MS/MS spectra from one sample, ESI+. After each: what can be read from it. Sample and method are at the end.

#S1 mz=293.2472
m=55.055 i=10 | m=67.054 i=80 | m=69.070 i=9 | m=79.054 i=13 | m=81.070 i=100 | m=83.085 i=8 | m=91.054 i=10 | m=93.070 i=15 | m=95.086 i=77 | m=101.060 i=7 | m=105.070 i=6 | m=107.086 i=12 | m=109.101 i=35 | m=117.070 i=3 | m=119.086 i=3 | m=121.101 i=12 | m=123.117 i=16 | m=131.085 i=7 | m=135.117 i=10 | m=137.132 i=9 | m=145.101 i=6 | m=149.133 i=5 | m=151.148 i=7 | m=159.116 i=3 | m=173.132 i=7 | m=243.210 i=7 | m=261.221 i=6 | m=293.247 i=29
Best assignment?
A weak lead: FA 18:3 methyl ester, C19H32O2, [M+H]+. Confidence 0.84. It comes off at 4.5 min.
Peak assignments: m/z 55.055 C4H7+; m/z 67.054 C5H7+; m/z 69.070 C5H9+; m/z 79.054 C6H7+; m/z 81.070 C6H9+; m/z 83.085 C6H11+; m/z 91.054 C7H7+; m/z 93.070 C7H9+; m/z 95.086 C7H11+ loss of C12H22O2; m/z 101.060 C5H9O2+ loss of C14H24; m/z 105.070 C8H9+ loss of C11H24O2; m/z 107.086 C8H11+ loss of C11H22O2; m/z 109.101 C8H13+ loss of C11H20O2; m/z 121.101 C9H13+ loss of C10H20O2; m/z 123.117 C9H15+ loss of C10H18O2; m/z 131.085 C10H11+ loss of C9H22O2; m/z 135.117 C10H15+ loss of C9H18O2; m/z 137.132 C10H17+ loss of C9H16O2; m/z 145.101 C11H13+ loss of C8H20O2; m/z 149.133 C11H17+ loss of C8H16O2; m/z 151.148 C11H19+ loss of C8H14O2; m/z 243.210 C18H27+ loss of CH6O2; m/z 261.221 C18H29O+ loss of CH4O; m/z 293.247 precursor

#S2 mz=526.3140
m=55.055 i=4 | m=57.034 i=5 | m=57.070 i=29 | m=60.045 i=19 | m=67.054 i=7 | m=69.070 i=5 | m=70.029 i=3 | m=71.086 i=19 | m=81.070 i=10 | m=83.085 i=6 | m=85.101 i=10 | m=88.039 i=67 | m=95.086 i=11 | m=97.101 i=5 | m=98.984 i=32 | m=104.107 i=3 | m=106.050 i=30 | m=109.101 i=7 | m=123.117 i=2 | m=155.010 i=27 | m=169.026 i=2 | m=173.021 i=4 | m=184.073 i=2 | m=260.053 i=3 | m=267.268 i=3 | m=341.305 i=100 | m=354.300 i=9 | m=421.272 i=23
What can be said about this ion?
A weak lead: LPS 18:0, C24H48NO9P, [M+H]+. Confidence 0.70. It comes off at 4.4 min.
Peak assignments: m/z 55.055 C4H7+; m/z 57.034 C3H5O+; m/z 57.070 C4H9+; m/z 60.045 C2H6NO+; m/z 67.054 C5H7+; m/z 69.070 C5H9+; m/z 71.086 C5H11+; m/z 81.070 C6H9+; m/z 83.085 C6H11+; m/z 85.101 C6H13+; m/z 88.039 C3H6NO2+; m/z 95.086 C7H11+; m/z 97.101 C7H13+; m/z 98.984 H4O4P+; m/z 106.050 C3H8NO3+; m/z 109.101 C8H13+; m/z 155.010 C3H8O5P+; m/z 173.021 C3H10O6P+; m/z 341.305 C21H41O3+ loss of C3H8NO6P; m/z 354.300 C21H40NO3+ loss of C3H9O6P; m/z 421.272 C21H42O6P+ loss of C3H7NO3

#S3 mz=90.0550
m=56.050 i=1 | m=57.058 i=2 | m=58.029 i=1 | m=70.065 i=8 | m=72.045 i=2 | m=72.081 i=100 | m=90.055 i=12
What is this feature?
Composition C3H8NO2+; not identified further. Some main peaks are unassigned, so the spectrum may be mixed. It comes off at 4.1 min.

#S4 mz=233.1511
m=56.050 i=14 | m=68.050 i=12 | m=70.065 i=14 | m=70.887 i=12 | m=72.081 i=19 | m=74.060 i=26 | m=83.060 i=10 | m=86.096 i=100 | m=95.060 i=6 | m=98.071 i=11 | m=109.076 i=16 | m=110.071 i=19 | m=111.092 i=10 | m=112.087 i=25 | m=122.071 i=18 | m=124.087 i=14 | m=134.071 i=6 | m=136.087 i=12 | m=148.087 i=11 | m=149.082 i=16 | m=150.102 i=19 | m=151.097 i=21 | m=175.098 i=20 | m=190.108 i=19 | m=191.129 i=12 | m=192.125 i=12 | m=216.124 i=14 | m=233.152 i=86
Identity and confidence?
Tentative composition C11H17N6+. Confidence 0.52. It comes off at 4.2 min.
Peak assignments: m/z 56.050 C3H6N+ loss of C8H11N5; m/z 68.050 C4H6N+ loss of C7H11N5; m/z 70.065 C4H8N+ loss of C7H9N5; m/z 72.081 C4H10N+ loss of C7H7N5; m/z 83.060 C4H7N2+ loss of C7H10N4; m/z 86.096 C5H12N+ loss of C6H5N5; m/z 95.060 C5H7N2+ loss of C6H10N4; m/z 98.071 C4H8N3+ loss of C7H9N3; m/z 109.076 C6H9N2+ loss of C5H8N4; m/z 110.071 C5H8N3+ loss of C6H9N3; m/z 111.092 C6H11N2+ loss of C5H6N4; m/z 112.087 C5H10N3+ loss of C6H7N3; m/z 122.071 C6H8N3+ loss of C5H9N3; m/z 124.087 C6H10N3+ loss of C5H7N3; m/z 134.071 C7H8N3+ loss of C4H9N3; m/z 136.087 C7H10N3+ loss of C4H7N3; m/z 148.087 C8H10N3+ loss of C3H7N3; m/z 149.082 C7H9N4+ loss of C4H8N2; m/z 150.102 C8H12N3+ loss of C3H5N3; m/z 151.097 C7H11N4+ loss of C4H6N2; m/z 175.098 C9H11N4+ loss of C2H6N2; m/z 190.108 C9H12N5+ loss of C2H5N; m/z 191.129 C10H15N4+ loss of CH2N2; m/z 192.125 C9H14N5+ loss of C2H3N; m/z 216.124 C11H14N5+ loss of NH3; m/z 233.152 precursor

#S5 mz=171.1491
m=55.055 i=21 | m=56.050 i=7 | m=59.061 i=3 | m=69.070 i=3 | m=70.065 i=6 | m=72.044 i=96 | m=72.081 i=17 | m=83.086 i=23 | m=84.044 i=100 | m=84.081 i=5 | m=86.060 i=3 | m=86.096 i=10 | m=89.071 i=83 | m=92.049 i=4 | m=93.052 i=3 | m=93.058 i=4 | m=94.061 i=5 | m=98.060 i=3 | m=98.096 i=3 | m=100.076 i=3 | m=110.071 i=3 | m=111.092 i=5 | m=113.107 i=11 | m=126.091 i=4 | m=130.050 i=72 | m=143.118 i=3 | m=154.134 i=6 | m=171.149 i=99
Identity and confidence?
Tentative composition C9H19N2O+. Confidence 0.57. It comes off at 4.5 min.
Peak assignments: m/z 55.055 C4H7+ loss of C5H12N2O; m/z 56.050 C3H6N+ loss of C6H13NO; m/z 70.065 C4H8N+ loss of C5H11NO; m/z 72.044 C3H6NO+ loss of C6H13N; m/z 72.081 C4H10N+ loss of C5H9NO; m/z 83.086 C6H11+ loss of C3H8N2O; m/z 84.044 C4H6NO+ loss of C5H13N; m/z 84.081 C5H10N+ loss of C4H9NO; m/z 86.096 C5H12N+ loss of C4H7NO; m/z 89.071 C3H9N2O+ loss of C6H10; m/z 111.092 C6H11N2+ loss of C3H8O; m/z 113.107 C6H13N2+ loss of C3H6O; m/z 171.149 precursor

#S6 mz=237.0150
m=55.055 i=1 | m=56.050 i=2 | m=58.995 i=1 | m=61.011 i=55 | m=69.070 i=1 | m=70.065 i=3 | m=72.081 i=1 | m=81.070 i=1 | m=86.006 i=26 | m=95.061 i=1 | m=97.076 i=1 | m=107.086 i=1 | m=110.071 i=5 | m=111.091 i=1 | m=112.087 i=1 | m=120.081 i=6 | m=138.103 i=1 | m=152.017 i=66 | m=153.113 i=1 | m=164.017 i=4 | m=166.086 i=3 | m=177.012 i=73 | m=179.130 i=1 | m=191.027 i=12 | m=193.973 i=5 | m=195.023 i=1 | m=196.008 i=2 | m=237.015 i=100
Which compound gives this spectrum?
[M+H]+ of C10H8N2OS2; best candidate, uncertain: 2-(4,5-dihydro-1,3-thiazol-2-yl)-1,3-benzothiazol-6-ol, Oc1ccc2nc(C3=NCCS3)sc2c1. Class: Benzothiazoles. Confidence 0.53. It comes off at 4.3 min.
Structure candidates for C10H8N2OS2 [M+H]+, most likely first: 2-(4,5-dihydro-1,3-thiazol-2-yl)-1,3-benzothiazol-6-ol, Oc1ccc2nc(C3=NCCS3)sc2c1: 0.53; none of these: 0.47
Peak assignments: m/z 61.011 C2H5S+ loss of C8H4N2OS; m/z 86.006 C3H4NS+ loss of C7H5NOS; m/z 152.017 C7H6NOS+ loss of C3H3NS; m/z 164.017 C8H6NOS+ loss of C2H3NS; m/z 177.012 C8H5N2OS+ loss of C2H4S; m/z 191.027 C9H7N2OS+ loss of CH2S; m/z 237.015 precursor

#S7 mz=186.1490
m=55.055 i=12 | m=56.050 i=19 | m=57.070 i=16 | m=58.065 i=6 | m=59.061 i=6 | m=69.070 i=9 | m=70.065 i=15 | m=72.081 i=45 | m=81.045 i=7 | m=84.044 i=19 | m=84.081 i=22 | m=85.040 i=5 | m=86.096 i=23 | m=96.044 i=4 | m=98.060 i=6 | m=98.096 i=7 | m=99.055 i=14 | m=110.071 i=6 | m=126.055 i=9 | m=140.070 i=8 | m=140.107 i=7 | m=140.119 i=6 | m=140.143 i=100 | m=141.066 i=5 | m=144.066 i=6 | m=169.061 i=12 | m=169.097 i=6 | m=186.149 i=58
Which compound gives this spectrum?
C10H20NO2+; most likely C10H19NO2 as [M+H]+. No structure assigned. Confidence 0.82. It comes off at 4.3 min.
Structure candidates for C10H19NO2 [M+H]+, most likely first: 3-methyl-2-(pent-4-enylamino)butanoic acid, C=CCCCNC(C(=O)O)C(C)C: 0.06; 2-(cyclopentylamino)-3-methylbutanoic acid, CC(C)C(NC1CCCC1)C(=O)O: 0.05; 3-methyl-2-(3-methylbut-2-enylamino)butanoic acid, CC(C)=CCNC(C(=O)O)C(C)C: 0.04; none of these: 0.85
Peak assignments: m/z 55.055 C4H7+ loss of C6H13NO2; m/z 56.050 C3H6N+ loss of C7H14O2; m/z 57.070 C4H9+ loss of C6H11NO2; m/z 58.065 C3H8N+ loss of C7H12O2; m/z 69.070 C5H9+ loss of C5H11NO2; m/z 70.065 C4H8N+ loss of C6H12O2; m/z 72.081 C4H10N+ loss of C6H10O2; m/z 84.044 C4H6NO+ loss of C6H14O; m/z 84.081 C5H10N+ loss of C5H10O2; m/z 86.096 C5H12N+ loss of C5H8O2; m/z 96.044 C5H6NO+ loss of C5H14O; m/z 98.060 C5H8NO+ loss of C5H12O; m/z 98.096 C6H12N+ loss of C4H8O2; m/z 140.107 C8H14NO+ loss of C2H6O; m/z 140.143 C9H18N+ loss of CH2O2; m/z 186.149 precursor

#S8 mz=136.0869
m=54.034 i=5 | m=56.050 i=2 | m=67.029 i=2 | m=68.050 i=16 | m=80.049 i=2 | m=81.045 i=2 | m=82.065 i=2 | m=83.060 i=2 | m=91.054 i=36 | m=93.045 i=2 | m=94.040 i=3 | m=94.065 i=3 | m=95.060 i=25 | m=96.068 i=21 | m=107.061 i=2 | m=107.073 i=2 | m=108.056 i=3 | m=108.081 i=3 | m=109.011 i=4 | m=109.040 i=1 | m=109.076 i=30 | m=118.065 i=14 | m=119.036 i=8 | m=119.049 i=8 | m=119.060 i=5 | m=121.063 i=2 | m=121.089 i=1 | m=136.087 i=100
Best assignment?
Composition C7H10N3+; not identified further. Confidence 1.00. It comes off at 4.1 min.
Peak assignments: m/z 54.034 C3H4N+ loss of C4H6N2; m/z 56.050 C3H6N+ loss of C4H4N2; m/z 67.029 C3H3N2+ loss of C4H7N; m/z 68.050 C4H6N+ loss of C3H4N2; m/z 80.049 C5H6N+ loss of C2H4N2; m/z 81.045 C4H5N2+ loss of C3H5N; m/z 82.065 C5H8N+ loss of C2H2N2; m/z 83.060 C4H7N2+ loss of C3H3N; m/z 93.045 C5H5N2+ loss of C2H5N; m/z 94.040 C4H4N3+ loss of C3H6; m/z 94.065 C6H8N+ loss of CH2N2; m/z 95.060 C5H7N2+ loss of C2H3N; m/z 107.061 C6H7N2+ loss of CH3N; m/z 108.056 C5H6N3+ loss of C2H4; m/z 109.076 C6H9N2+ loss of HCN; m/z 119.060 C7H7N2+ loss of NH3; m/z 136.087 precursor

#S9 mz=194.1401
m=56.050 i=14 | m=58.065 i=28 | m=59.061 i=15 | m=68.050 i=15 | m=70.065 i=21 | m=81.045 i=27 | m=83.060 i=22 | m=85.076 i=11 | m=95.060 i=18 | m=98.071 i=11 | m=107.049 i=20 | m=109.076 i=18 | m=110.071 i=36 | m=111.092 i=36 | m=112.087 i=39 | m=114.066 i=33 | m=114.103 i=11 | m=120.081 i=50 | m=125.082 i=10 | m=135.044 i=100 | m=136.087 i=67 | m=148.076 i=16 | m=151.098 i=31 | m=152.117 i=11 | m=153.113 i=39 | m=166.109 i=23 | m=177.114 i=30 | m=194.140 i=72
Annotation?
Tentative composition C9H16N5+. Confidence 0.83. It comes off at 4.6 min.
Peak assignments: m/z 56.050 C3H6N+ loss of C6H10N4; m/z 58.065 C3H8N+ loss of C6H8N4; m/z 59.061 C2H7N2+ loss of C7H9N3; m/z 68.050 C4H6N+ loss of C5H10N4; m/z 70.065 C4H8N+ loss of C5H8N4; m/z 81.045 C4H5N2+ loss of C5H11N3; m/z 83.060 C4H7N2+ loss of C5H9N3; m/z 85.076 C4H9N2+ loss of C5H7N3; m/z 95.060 C5H7N2+ loss of C4H9N3; m/z 98.071 C4H8N3+ loss of C5H8N2; m/z 109.076 C6H9N2+ loss of C3H7N3; m/z 110.071 C5H8N3+ loss of C4H8N2; m/z 111.092 C6H11N2+ loss of C3H5N3; m/z 112.087 C5H10N3+ loss of C4H6N2; m/z 114.103 C5H12N3+ loss of C4H4N2; m/z 125.082 C5H9N4+ loss of C4H7N; m/z 136.087 C7H10N3+ loss of C2H6N2; m/z 151.098 C7H11N4+ loss of C2H5N; m/z 153.113 C7H13N4+ loss of C2H3N; m/z 166.109 C7H12N5+ loss of C2H4; m/z 194.140 precursor

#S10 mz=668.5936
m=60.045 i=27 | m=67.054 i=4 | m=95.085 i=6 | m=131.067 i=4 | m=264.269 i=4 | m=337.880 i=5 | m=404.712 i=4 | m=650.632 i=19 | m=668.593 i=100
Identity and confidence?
A weak lead: Cer 42:3;O2, C42H79NO3, [M+Na]+. A better scan would help confirm this. Confidence 0.56. It comes off at 4.6 min.
Peak assignments: m/z 60.045 C2H6NO+; m/z 67.054 C5H7+; m/z 95.085 C7H11+; m/z 264.269 C18H34N+; m/z 668.593 precursor

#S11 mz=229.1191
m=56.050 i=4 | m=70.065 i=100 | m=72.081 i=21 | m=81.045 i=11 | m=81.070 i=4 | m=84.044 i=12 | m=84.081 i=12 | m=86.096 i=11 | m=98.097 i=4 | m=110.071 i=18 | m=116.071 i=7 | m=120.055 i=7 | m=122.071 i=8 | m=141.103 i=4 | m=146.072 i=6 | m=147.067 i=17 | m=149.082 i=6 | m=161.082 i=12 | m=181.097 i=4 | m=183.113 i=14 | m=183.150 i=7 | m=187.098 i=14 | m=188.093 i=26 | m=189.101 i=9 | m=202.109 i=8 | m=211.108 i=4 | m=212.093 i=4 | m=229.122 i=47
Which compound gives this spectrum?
Tentative composition C11H13N6+. A better scan would help confirm this. Confidence 0.78. It comes off at 4.3 min.
Peak assignments: m/z 70.065 C4H8N+ loss of C7H5N5; m/z 81.045 C4H5N2+ loss of C7H8N4; m/z 84.081 C5H10N+ loss of C6H3N5; m/z 110.071 C5H8N3+ loss of C6H5N3; m/z 120.055 C6H6N3+ loss of C5H7N3; m/z 122.071 C6H8N3+ loss of C5H5N3; m/z 146.072 C8H8N3+ loss of C3H5N3; m/z 147.067 C7H7N4+ loss of C4H6N2; m/z 149.082 C7H9N4+ loss of C4H4N2; m/z 161.082 C8H9N4+ loss of C3H4N2; m/z 187.098 C10H11N4+ loss of CH2N2; m/z 188.093 C9H10N5+ loss of C2H3N; m/z 202.109 C10H12N5+ loss of HCN; m/z 212.093 C11H10N5+ loss of NH3; m/z 229.122 precursor

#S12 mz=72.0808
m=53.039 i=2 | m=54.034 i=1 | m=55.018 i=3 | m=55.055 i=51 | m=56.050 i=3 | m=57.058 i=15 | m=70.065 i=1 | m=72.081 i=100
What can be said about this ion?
Composition C4H10N+; not identified further. Confidence 1.00. It comes off at 4.5 min.
Peak assignments: m/z 55.055 C4H7+ loss of NH3; m/z 56.050 C3H6N+ loss of CH4; m/z 72.081 precursor

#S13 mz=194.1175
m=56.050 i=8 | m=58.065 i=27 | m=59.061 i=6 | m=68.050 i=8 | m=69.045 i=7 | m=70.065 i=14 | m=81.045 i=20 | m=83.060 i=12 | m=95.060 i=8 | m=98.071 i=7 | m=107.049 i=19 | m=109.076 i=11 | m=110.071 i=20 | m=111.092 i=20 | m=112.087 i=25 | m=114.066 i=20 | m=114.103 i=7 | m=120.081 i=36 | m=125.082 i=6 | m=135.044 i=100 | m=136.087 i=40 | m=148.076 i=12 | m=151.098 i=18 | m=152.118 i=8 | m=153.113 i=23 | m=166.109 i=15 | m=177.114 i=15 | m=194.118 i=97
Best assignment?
Composition C11H16NO2+; not identified further. It comes off at 4.4 min.

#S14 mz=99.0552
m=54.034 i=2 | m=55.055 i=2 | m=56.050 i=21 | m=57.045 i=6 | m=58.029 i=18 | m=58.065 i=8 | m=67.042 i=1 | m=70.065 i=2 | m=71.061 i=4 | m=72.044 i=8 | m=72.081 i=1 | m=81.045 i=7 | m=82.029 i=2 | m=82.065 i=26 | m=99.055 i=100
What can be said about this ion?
Composition C4H7N2O+; not identified further. Confidence 1.00. It comes off at 4.5 min.
Peak assignments: m/z 54.034 C3H4N+ loss of CH3NO; m/z 56.050 C3H6N+ loss of HNCO; m/z 57.045 C2H5N2+ loss of C2H2O; m/z 58.029 C2H4NO+ loss of C2H3N; m/z 71.061 C3H7N2+ loss of CO; m/z 72.044 C3H6NO+ loss of HCN; m/z 81.045 C4H5N2+ loss of H2O; m/z 82.029 C4H4NO+ loss of NH3; m/z 99.055 precursor

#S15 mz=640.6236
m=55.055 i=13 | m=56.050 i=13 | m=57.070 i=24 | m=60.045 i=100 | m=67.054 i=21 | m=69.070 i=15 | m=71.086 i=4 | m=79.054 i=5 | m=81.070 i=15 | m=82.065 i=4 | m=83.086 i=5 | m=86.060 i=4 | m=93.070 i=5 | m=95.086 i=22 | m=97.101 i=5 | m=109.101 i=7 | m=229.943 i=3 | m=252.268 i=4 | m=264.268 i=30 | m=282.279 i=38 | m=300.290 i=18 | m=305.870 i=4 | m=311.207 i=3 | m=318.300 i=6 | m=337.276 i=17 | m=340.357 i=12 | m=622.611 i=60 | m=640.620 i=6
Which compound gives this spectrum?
A weak lead: Cer 40:0;O3, C40H81NO4, [M+H]+. Confidence 0.61. It comes off at 4.6 min.
Peak assignments: m/z 55.055 C4H7+; m/z 56.050 C3H6N+; m/z 57.070 C4H9+; m/z 60.045 C2H6NO+; m/z 67.054 C5H7+; m/z 69.070 C5H9+; m/z 71.086 C5H11+; m/z 79.054 C6H7+; m/z 81.070 C6H9+; m/z 83.086 C6H11+; m/z 93.070 C7H9+; m/z 95.086 C7H11+; m/z 97.101 C7H13+; m/z 109.101 C8H13+; m/z 264.268 C18H34N+; m/z 282.279 C18H36NO+; m/z 300.290 C18H38NO2+; m/z 318.300 C18H40NO3+; m/z 340.357 C22H46NO+; m/z 622.611 C40H80NO3+ loss of H2O; m/z 640.620 precursor

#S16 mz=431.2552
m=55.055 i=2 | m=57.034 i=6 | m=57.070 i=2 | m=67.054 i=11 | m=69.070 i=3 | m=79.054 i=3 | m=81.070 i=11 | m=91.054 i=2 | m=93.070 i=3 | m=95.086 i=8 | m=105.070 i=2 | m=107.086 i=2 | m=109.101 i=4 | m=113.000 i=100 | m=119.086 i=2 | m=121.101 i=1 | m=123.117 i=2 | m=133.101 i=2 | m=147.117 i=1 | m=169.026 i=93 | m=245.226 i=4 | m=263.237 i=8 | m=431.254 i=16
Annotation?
Tentative composition C20H41NaO6P+. A better scan would help confirm this. Confidence 0.69. It comes off at 4.6 min.
Structure candidates for C20H41O6P [M+Na]+, most likely first: CCCCCCCCCCCCCCCC1OCC(COP(=O)(O)OC)O1 (in silico): 0.11; none of these: 0.89
Peak assignments: m/z 57.034 C3H5O+; m/z 67.054 C5H7+; m/z 81.070 C6H9+; m/z 95.086 C7H11+; m/z 109.101 C8H13+; m/z 263.237 C18H31O+ loss of C2H10NaO5P; m/z 431.254 precursor

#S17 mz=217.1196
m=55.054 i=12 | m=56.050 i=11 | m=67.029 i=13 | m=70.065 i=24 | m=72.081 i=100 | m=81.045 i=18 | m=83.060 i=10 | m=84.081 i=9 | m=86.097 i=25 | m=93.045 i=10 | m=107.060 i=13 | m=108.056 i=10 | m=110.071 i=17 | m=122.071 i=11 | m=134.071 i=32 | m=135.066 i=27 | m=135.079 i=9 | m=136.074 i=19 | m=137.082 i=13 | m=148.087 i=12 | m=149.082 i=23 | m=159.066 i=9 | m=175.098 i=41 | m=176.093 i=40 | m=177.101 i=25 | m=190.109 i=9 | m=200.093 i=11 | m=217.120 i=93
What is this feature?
Tentative composition C10H13N6+. Confidence 0.77. It comes off at 4.6 min.
Peak assignments: m/z 55.054 C4H7+ loss of C6H6N6; m/z 56.050 C3H6N+ loss of C7H7N5; m/z 67.029 C3H3N2+ loss of C7H10N4; m/z 70.065 C4H8N+ loss of C6H5N5; m/z 72.081 C4H10N+ loss of C6H3N5; m/z 81.045 C4H5N2+ loss of C6H8N4; m/z 83.060 C4H7N2+ loss of C6H6N4; m/z 84.081 C5H10N+ loss of C5H3N5; m/z 93.045 C5H5N2+ loss of C5H8N4; m/z 107.060 C6H7N2+ loss of C4H6N4; m/z 108.056 C5H6N3+ loss of C5H7N3; m/z 110.071 C5H8N3+ loss of C5H5N3; m/z 122.071 C6H8N3+ loss of C4H5N3; m/z 134.071 C7H8N3+ loss of C3H5N3; m/z 135.066 C6H7N4+ loss of C4H6N2; m/z 136.074 C6H8N4+•; m/z 137.082 C6H9N4+ loss of C4H4N2; m/z 148.087 C8H10N3+ loss of C2H3N3; m/z 149.082 C7H9N4+ loss of C3H4N2; m/z 159.066 C8H7N4+ loss of C2H6N2; m/z 175.098 C9H11N4+ loss of CH2N2; m/z 176.093 C8H10N5+ loss of C2H3N; m/z 177.101 C8H11N5+•; m/z 190.109 C9H12N5+ loss of HCN; m/z 200.093 C10H10N5+ loss of NH3; m/z 217.120 precursor

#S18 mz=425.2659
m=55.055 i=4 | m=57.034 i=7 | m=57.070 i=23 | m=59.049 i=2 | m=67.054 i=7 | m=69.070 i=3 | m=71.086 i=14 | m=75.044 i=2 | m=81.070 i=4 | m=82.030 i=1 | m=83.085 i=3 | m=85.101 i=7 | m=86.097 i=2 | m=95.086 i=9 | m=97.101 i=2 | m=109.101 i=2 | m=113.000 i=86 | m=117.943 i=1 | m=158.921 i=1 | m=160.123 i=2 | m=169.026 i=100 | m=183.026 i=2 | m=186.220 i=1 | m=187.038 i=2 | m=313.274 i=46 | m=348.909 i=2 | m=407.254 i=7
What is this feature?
Tentatively CCCCCCCCCCCCCCCC(=O)OCC(O)COP(=O)(O)OC or a related isomer (C20H41O7P, [M+H]+). Class: Glycerophospholipids. Confidence 0.68. It comes off at 4.3 min.
Structure candidates for C20H41O7P [M+H]+, most likely first: CCCCCCCCCCCCCCCC(=O)OCC(O)COP(=O)(O)OC: 0.68; CCCCCCCCCCCCCCCC(=O)OC(CO)COP(=O)(O)OC (in silico): 0.03; none of these: 0.29
Peak assignments: m/z 57.034 C3H5O+; m/z 57.070 C4H9+; m/z 67.054 C5H7+; m/z 71.086 C5H11+; m/z 85.101 C6H13+; m/z 95.086 C7H11+; m/z 113.000 CH6O4P+; m/z 169.026 C4H10O5P+; m/z 313.274 C19H37O3+ loss of CH5O4P; m/z 407.254 C20H40O6P+ loss of H2O

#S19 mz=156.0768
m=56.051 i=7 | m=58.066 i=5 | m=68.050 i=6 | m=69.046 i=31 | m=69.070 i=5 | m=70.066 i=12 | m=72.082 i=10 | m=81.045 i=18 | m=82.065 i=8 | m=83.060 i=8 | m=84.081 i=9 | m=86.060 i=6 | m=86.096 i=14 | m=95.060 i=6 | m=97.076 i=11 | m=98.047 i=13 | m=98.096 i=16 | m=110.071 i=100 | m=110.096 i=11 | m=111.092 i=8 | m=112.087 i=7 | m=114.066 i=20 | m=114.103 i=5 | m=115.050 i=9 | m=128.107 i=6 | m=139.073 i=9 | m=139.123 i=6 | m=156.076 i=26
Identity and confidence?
[M+H]+ of C6H9N3O2, probably histidine, NC(Cc1c[nH]cn1)C(=O)O. Confidence 0.72. It comes off at 4.6 min.
Structure candidates for C6H9N3O2 [M+H]+, most likely first: histidine, NC(Cc1c[nH]cn1)C(=O)O: 0.72; none of these: 0.28
Peak assignments: m/z 68.050 C4H6N+ loss of C2H4N2O2; m/z 69.046 C3H5N2+ loss of C3H5NO2; m/z 69.070 C5H9+ loss of CHN3O2; m/z 70.066 C4H8N+ loss of C2H2N2O2; m/z 72.082 C4H10N+ loss of C2N2O2; m/z 81.045 C4H5N2+ (piece *Cc1c[nH]cn1); m/z 82.065 C5H8N+ loss of CH2N2O2; m/z 83.060 C4H7N2+ (piece *Cc1c[nH]cn1); m/z 84.081 C5H10N+ loss of CN2O2; m/z 86.060 C4H8NO+ loss of C2H2N2O; m/z 95.060 C5H7N2+ loss of CH3NO2; m/z 97.076 C5H9N2+ loss of CHNO2; m/z 110.071 C5H8N3+ histidine immonium; m/z 112.087 C5H10N3+ loss of CO2; m/z 114.066 C4H8N3O+ loss of C2H2O; m/z 115.050 C4H7N2O2+ loss of C2H3N; m/z 156.076 precursor

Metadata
Sample origin: Mus musculus
Mass spectrometer: Q Exactive
Treatment: Trypanosoma cruzi infection
Health: Chagas disease
Method: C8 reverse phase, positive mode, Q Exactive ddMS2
Setting: duodenum
Time: 89 days post infection
Distance from anus: 50 cm
Material: small intestine tissue
Project: Mice GIMap Small-Intestine Positive
